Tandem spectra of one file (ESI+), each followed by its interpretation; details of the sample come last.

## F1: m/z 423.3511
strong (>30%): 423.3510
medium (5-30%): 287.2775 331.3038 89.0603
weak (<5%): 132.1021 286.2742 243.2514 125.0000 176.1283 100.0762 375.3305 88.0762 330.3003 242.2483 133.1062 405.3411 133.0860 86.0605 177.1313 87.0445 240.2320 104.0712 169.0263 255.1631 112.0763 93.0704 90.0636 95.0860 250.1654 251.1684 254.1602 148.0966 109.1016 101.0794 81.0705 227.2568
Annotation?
Mass differences fit H2O to 405.3411. Best ion formula, uncertain: C22H48NO6+. What was isolated is the M+1 isotope of that ion. Observed at 8.8 min.

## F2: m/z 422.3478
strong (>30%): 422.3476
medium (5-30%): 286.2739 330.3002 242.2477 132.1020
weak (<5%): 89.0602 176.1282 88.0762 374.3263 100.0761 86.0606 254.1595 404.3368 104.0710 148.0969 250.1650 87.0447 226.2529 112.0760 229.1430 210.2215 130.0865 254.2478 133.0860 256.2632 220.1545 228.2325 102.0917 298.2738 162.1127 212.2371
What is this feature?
Composition C22H48NO6+; not identified further. Observed at 8.8 min.

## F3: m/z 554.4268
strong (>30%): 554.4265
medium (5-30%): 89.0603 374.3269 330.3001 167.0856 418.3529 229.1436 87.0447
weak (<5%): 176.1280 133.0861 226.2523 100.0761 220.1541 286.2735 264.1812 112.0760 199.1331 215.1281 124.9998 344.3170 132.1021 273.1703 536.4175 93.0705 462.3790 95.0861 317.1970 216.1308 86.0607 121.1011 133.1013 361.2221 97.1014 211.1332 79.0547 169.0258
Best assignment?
Mass differences fit H2O to 536.4175. Fragments with one fitting formula: 132.1021 C6H14NO2+, 112.0760 C6H10NO+, 100.0761 C5H10NO+, 89.0603 C4H9O2+, 87.0447 C4H7O2+. No confident formula. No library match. Observed at 8.8 min.

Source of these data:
Source given for the study: environmental samples
Acquired on: Q Exactive
Preparation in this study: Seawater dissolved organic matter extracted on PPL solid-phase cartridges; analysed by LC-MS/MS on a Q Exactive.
Extract: PPL solid phase extraction
Setting: coastal survey (MBHUI)
Material: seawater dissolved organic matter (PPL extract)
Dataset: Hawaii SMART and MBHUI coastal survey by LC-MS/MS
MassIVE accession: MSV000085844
